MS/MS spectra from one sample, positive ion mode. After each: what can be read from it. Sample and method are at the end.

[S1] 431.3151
- >50%: 137.0460, 413.3056 [C27H41O3+ loss of H2O]
- 10-50%: 81.0706 [C6H9+], 93.0704 [C7H9+], 95.0861 [C7H11+], 105.0703 [C8H9+], 107.0860 [C8H11+], 109.1017 [C8H13+], 119.0859 [C9H11+], 121.1016 [C9H13+], 131.0858 [C10H11+], 133.1013 [C10H13+], 135.1171 [C10H15+], 145.1013 [C11H13+], 147.1170 [C11H15+], 149.1325 [C11H17+], 159.1169 [C12H15+], 161.1327 [C12H17+], 173.1324 [C13H17+], 175.1486 [C13H19+], 187.1481 [C14H19+], 199.1486 [C15H19+], 213.1640 [C16H21+], 241.1951 [C18H25+], 255.2110 [C19H27+], 331.2250, 395.2949 [C27H39O2+ loss of 2 H2O]
- <10%: 102.0919, 123.1172 [C9H15+], 171.1167 [C13H15+], 185.1324 [C14H17+], 201.1641 [C15H21+], 209.1160, 227.1797 [C17H23+], 349.2373 [C21H33O4+ loss of C6H10], 413.1911
[M+H-2H2O]+ of C27H46O6; probably CC(CCCC(CO)C(=O)O)C1CCC2C3C(O)CC4CC(O)CCC4(C)C3CC(O)C12C or a near isomer. (p = 0.88). Retention time: 410 s.
Possible structures for C27H46O6 [M+H-2H2O]+ (probability): CC(CCCC(CO)C(=O)O)C1CCC2C3C(O)CC4CC(O)CCC4(C)C3CC(O)C12C, p=0.27 | CC(CCC(O)C(C)C(=O)O)C1CCC2C3C(O)CC4CC(O)CCC4(C)C3CC(O)C12C, p=0.07 | CC(CC(O)CC(C)C1CCC2C3C(O)CC4CC(O)CCC4(C)C3CC(O)C12C)C(=O)O, p=0.04 | other, p=0.62

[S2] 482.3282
- >50%: 75.0271, 104.1075
- 10-50%: 92.0535, 184.0736, 337.2530, 428.2975, 446.3067, 464.3670
- <10%: 81.0707, 86.0971, 93.0706, 95.0861, 97.1018, 107.0861, 109.1017, 119.0860, 121.1014, 125.0002, 125.0965, 135.1167, 145.1012, 147.1170, 159.1171, 161.1327, 173.1324, 174.0951, 185.1325, 199.1489, 209.1334, 319.2424, 355.2627, 398.3068, 411.2895, 429.3018, 434.3272, 464.3080
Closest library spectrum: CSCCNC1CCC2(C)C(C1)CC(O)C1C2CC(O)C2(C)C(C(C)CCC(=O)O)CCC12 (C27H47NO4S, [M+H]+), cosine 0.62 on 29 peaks; too weak to name it. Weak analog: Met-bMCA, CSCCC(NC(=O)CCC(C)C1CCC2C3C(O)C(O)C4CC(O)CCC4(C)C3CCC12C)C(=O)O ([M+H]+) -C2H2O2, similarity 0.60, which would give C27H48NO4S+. Ranked ion formulas (unconfirmed): C27H48NO4S+, score 0.12. Losses from the precursor: 2 H2O to 446.3067, 3 H2O to 428.2975. Low-mass fragments fit 161.1327 C12H17+, 104.1075 C5H14NO+, 86.0971 C5H12N+. Retention time: 410 s.

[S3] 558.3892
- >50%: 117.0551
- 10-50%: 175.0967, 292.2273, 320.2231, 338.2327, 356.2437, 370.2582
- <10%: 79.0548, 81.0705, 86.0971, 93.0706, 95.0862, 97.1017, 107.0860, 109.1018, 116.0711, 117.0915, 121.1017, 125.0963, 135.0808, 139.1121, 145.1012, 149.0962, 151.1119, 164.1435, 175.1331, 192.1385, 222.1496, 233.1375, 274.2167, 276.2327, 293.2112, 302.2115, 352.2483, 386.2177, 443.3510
Ranked ion formulas (unconfirmed): C30H57NO6P+, score 0.15; C28H58NNaO6P+, score 0.12. Low-mass fragments fit 117.0915 C6H13O2+, 117.0551 C5H9O3+, 109.1018 C8H13+, 95.0862 C7H11+, 86.0971 C5H12N+, 81.0705 C6H9+. Retention time: 411 s.

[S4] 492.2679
- >50%: 333.1809 [C18H25N2O4+]
- 10-50%: 86.0971 [C5H12N+], 174.0914 [C11H12NO+], 243.1493 [C15H19N2O+], 287.1755 [C17H23N2O2+], 289.1547 [C16H21N2O3+], 492.2634
- <10%: 81.0705, 91.0547 [C7H7+], 95.0861, 104.1074 [C5H14NO+], 109.1015, 112.1125, 118.0866, 126.1279, 130.0653, 131.0860, 132.1021 [C6H14NO2+], 158.0972, 158.1176 [C8H16NO2+], 169.1337 [C9H17N2O+], 175.0866, 184.0737, 202.0864, 215.1395 [C10H19N2O3+], 259.1807 [C16H23N2O+], 269.1649, 271.1442, 277.2165, 315.1704 [C18H23N2O3+], 317.1496, 361.1753, 394.3328, 412.3420, 448.2452, 474.3288
Ion formula probably C25H38N3O7+. (p = 0.52). Retention time: 413 s.

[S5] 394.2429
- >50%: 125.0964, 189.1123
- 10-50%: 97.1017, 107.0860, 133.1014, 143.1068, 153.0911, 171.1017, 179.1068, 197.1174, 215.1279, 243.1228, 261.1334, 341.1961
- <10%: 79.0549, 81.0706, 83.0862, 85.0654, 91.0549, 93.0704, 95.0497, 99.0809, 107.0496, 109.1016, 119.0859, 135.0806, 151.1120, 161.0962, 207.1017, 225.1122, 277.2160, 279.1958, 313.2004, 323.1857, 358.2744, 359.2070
Ranked ion formulas (unconfirmed): C18H36NO8+, score 0.79. Top candidate: [M+NH4]+ of C18H32O8. If C18H36NO8+: main product ions: 359.2070 C18H31O7+, 341.1961 C18H29O6+, 279.1958 C17H27O3+, 261.1334 C12H21O6+, 215.1279 C11H19O4+, 207.1017 C12H15O3+, 197.1174 C11H17O3+, 189.1123 C9H17O4+, 179.1068 C11H15O2+, 171.1017 C9H15O3+, 161.0962 C11H13O+, 153.0911 C9H13O2+, 151.1120 C10H15O+, 143.1068 C8H15O2+, 135.0806 C9H11O+, 133.1014 C10H13+, 125.0964 C8H13O+, 109.1016 C8H13+, 107.0860 C8H11+, 99.0809 C6H11O+, 97.1017 C7H13+, 95.0497 C6H7O+, 83.0862 C6H11+, 81.0706 C6H9+, 79.0549 C6H7+. Retention time: 415 s.

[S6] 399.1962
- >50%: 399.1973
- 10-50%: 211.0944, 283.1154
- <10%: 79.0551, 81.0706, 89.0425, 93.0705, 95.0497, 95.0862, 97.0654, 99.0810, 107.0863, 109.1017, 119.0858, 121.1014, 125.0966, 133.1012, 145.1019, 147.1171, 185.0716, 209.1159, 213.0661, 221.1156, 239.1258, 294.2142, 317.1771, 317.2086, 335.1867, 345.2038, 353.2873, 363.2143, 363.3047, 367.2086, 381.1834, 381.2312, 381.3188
Low-mass fragments fit 147.1171 C11H15+, 145.1019 C11H13+, 133.1012 C10H13+, 125.0966 C8H13O+, 121.1014 C9H13+, 119.0858 C9H11+, 109.1017 C8H13+, 107.0863 C8H11+, 99.0810 C6H11O+, 97.0654 C6H9O+, 95.0862 C7H11+, 95.0497 C6H7O+, 93.0705 C7H9+, 81.0706 C6H9+, 79.0551 C6H7+. Retention time: 416 s.

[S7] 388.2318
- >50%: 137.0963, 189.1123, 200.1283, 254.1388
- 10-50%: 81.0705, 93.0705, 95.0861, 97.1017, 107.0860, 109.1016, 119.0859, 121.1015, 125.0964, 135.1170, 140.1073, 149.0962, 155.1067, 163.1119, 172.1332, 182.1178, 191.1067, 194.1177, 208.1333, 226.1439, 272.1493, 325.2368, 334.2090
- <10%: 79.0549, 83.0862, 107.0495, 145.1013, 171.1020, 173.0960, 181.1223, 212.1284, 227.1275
Ranked ion formulas (unconfirmed): C19H34NO7+, score 0.44. Low-mass fragments fit 145.1013 C11H13+, 135.1170 C10H15+, 121.1015 C9H13+, 119.0859 C9H11+, 109.1016 C8H13+, 107.0860 C8H11+, 107.0495 C7H7O+, 97.1017 C7H13+, 95.0861 C7H11+, 93.0705 C7H9+, 83.0862 C6H11+, 81.0705 C6H9+, 79.0549 C6H7+. Retention time: 417 s.

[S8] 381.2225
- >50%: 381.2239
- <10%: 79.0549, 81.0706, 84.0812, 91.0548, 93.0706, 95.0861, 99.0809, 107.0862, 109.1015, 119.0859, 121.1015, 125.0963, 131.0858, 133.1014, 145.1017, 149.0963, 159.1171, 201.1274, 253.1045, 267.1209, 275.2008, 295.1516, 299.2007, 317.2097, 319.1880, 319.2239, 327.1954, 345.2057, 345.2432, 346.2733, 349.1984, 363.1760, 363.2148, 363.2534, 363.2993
Low-mass fragments fit 159.1171 C12H15+, 145.1017 C11H13+, 133.1014 C10H13+, 131.0858 C10H11+, 121.1015 C9H13+, 119.0859 C9H11+, 109.1015 C8H13+, 107.0862 C8H11+, 99.0809 C6H11O+, 95.0861 C7H11+, 93.0706 C7H9+, 91.0548 C7H7+, 84.0812 C5H10N+, 81.0706 C6H9+, 79.0549 C6H7+. Retention time: 417 s.

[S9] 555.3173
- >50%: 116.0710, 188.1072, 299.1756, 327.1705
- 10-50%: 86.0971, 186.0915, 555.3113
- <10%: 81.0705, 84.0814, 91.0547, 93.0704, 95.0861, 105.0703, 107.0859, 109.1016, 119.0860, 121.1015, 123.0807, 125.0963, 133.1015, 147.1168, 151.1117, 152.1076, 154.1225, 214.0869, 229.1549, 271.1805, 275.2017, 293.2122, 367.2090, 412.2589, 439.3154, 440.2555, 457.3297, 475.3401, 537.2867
Low-mass fragments fit 116.0710 C5H10NO2+, 105.0703 C8H9+, 86.0971 C5H12N+. Retention time: 417 s.

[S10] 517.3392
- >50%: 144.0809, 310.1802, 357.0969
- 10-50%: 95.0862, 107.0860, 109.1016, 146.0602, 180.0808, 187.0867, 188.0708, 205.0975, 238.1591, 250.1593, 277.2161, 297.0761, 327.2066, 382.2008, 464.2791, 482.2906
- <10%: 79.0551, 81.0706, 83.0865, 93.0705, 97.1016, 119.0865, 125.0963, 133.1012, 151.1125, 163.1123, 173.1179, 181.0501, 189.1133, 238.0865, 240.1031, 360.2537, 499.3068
Low-mass fragments fit 173.1179 C9H17O3+, 163.1123 C11H15O+, 151.1125 C10H15O+, 144.0809 C10H10N+, 133.1012 C10H13+, 119.0865 C9H11+, 109.1016 C8H13+, 107.0860 C8H11+, 97.1016 C7H13+, 95.0862 C7H11+, 93.0705 C7H9+, 81.0706 C6H9+. Retention time: 418 s.

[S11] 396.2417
- >50%: 279.2321, 361.2046 [C18H33O5S+ loss of H2O + NH3]
- 10-50%: 81.0706 [C6H9+], 95.0861 [C7H11+], 109.1017 [C8H13+], 127.1121 [C8H15O+], 135.1171 [C10H15+], 158.1542 [C9H20NO+], 167.1432 [C11H19O+], 169.1225 [C10H17O2+], 297.2428 [C18H33O3+ loss of H5NO3S], 396.2376 [precursor]
- <10%: 79.0549 [C6H7+], 83.0862 [C6H11+], 84.0815, 88.0764, 93.0704 [C7H9+], 97.1019, 102.0920, 107.0860 [C8H11+], 119.0860 [C9H11+], 121.1016 [C9H13+], 123.1172 [C9H15+], 125.0964, 133.1014, 137.0963, 137.1327, 147.1170, 149.1326 [C11H17+], 153.1276 [C10H17O+], 233.2264 [C17H29+], 243.2112, 261.2218, 272.2224 [C15H30NO3+], 343.1938 [C18H31O4S+ loss of 2 H2O + NH3], 378.2283
Ion formula probably C18H38NO6S+. (p = 0.78). Retention time: 418 s.

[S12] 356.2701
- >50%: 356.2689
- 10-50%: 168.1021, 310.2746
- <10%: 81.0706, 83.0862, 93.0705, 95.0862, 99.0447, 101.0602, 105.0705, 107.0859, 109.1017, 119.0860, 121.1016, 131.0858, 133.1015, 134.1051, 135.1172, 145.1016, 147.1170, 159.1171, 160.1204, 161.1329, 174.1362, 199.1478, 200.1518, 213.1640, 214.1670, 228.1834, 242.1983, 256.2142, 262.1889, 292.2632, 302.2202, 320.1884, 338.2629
Low-mass fragments fit 161.1329 C12H17+, 159.1171 C12H15+, 147.1170 C11H15+, 145.1016 C11H13+, 135.1172 C10H15+, 133.1015 C10H13+, 131.0858 C10H11+, 121.1016 C9H13+, 119.0860 C9H11+, 109.1017 C8H13+, 107.0859 C8H11+, 105.0705 C8H9+, 101.0602 C5H9O2+, 99.0447 C5H7O2+, 95.0862 C7H11+, 93.0705 C7H9+, 83.0862 C6H11+, 81.0706 C6H9+. Retention time: 419 s.

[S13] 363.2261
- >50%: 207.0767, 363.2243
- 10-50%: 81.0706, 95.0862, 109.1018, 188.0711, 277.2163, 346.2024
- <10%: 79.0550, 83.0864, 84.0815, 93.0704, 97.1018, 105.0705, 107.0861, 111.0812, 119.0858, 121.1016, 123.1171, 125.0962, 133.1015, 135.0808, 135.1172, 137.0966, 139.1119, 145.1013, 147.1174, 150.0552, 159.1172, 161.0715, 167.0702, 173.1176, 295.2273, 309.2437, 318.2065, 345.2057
Ranked ion formulas (unconfirmed): C20H31N2O4+, score 0.80. Top candidate: [M+H]+ of C20H30N2O4. If C20H31N2O4+: fragment formulas: 346.2024 C20H28NO4+, 318.2065 C19H28NO3+, 295.2273 C18H31O3+, 277.2163 C18H29O2+, 207.0767 C10H11N2O3+, 188.0711 C11H10NO2+, 173.1176 C9H17O3+, 167.0702 C9H11O3+, 161.0715 C9H9N2O+, 159.1172 C12H15+, 150.0552 C8H8NO2+, 147.1174 C11H15+, 145.1013 C11H13+, 139.1119 C9H15O+, 137.0966 C9H13O+, 135.1172 C10H15+, 135.0808 C9H11O+, 133.1015 C10H13+, 125.0962 C8H13O+, 123.1171 C9H15+, 121.1016 C9H13+, 119.0858 C9H11+, 111.0812 C7H11O+, 109.1018 C8H13+, 107.0861 C8H11+, 105.0705 C8H9+, 97.1018 C7H13+, 95.0862 C7H11+, 93.0704 C7H9+, 84.0815 C5H10N+, 83.0864 C6H11+, 81.0706 C6H9+, 79.0550 C6H7+. Retention time: 419 s.

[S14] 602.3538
- >50%: 396.2385 [C21H34NO6+], 414.2491 [C21H36NO7+]
- 10-50%: 170.1178 [C9H16NO2+], 184.1335 [C10H18NO2+], 226.1438 [C12H20NO3+], 336.2172 [C19H30NO4+], 354.2273 [C19H32NO5+], 378.2274 [C21H32NO5+]
- <10%: 81.0706 [C6H9+], 86.0972, 93.0705 [C7H9+], 95.0862, 97.1017 [C7H13+], 103.0394 [C4H7O3+], 107.0497, 107.0861 [C8H11+], 121.1016 [C9H13+], 125.0966 [C8H13O+], 135.0808, 135.1172 [C10H15+], 145.1011 [C11H13+], 149.0962 [C10H13O+], 153.0915, 163.1119 [C11H15O+], 166.1224 [C10H16NO+], 173.0959 [C12H13O+], 182.1538 [C11H20NO+], 191.1071 [C12H15O2+], 208.1333 [C12H18NO2+], 209.1176 [C12H17O3+], 227.1276 [C12H19O4+], 293.2103, 318.2065, 355.2656, 360.2161, 584.3406
Ion formula probably C30H52NO11+. (p = 0.65). Retention time: 419 s.

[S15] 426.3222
- >50%: 355.2635 [C24H35O2+ loss of H9NO3]
- 10-50%: 95.0861 [C7H11+], 126.0917, 128.0345, 291.1953, 362.2685 [C22H36NO3+ loss of C2H8O2], 373.2741 [C24H37O3+ loss of 2 H2O + NH3], 394.2972 [C23H40NO4+ loss of CH4O], 426.3246 [precursor]
- <10%: 81.0705 [C6H9+], 84.0814, 86.0970, 91.0549 [C7H7+], 93.0706 [C7H9+], 99.0810 [C6H11O+], 105.0705 [C8H9+], 107.0861 [C8H11+], 109.1015 [C8H13+], 119.0861 [C9H11+], 121.1017 [C9H13+], 145.1017 [C11H13+], 147.1173 [C11H15+], 159.1170 [C12H15+], 161.1328 [C12H17+], 173.1175 [C9H17O3+], 193.1233 [C12H17O2+], 236.2013 [C15H26NO+], 245.0471, 273.1865, 277.2166 [C18H29O2+], 293.2114 [C18H29O3+], 298.2022 [C16H28NO4+], 337.2520 [C24H33O+ loss of H11NO4], 344.2601 [C22H34NO2+ loss of C2H10O3], 390.2663, 408.2392
The ion is C24H44NO5+. Likely class: Steroids and steroid derivatives. A better scan would help confirm this. (p = 0.98). Retention time: 421 s.

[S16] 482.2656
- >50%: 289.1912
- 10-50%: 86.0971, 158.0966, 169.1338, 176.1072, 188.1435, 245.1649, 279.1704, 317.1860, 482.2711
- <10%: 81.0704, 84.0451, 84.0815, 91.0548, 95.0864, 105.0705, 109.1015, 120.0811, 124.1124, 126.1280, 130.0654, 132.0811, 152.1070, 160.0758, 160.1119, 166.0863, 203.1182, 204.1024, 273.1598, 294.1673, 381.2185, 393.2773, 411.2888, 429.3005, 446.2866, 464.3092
Ranked ion formulas (unconfirmed): C27H36N3O5+, score 0.23. Low-mass fragments fit 158.0966 C11H12N+, 132.0811 C9H10N+, 126.1280 C8H16N+, 120.0811 C8H10N+, 86.0971 C5H12N+. Retention time: 422 s.

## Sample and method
Species: Mus musculus
Acquired on: Q Exactive
Preparation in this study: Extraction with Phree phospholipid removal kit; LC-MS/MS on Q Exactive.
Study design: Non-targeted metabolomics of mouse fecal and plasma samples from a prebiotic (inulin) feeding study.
Run details: treatment: inulin prebiotic; material: feces; extract: Phree phospholipid removal kit
Data set: Plasma and Fecal Samples
Tags: metabolomics, plasma
Repository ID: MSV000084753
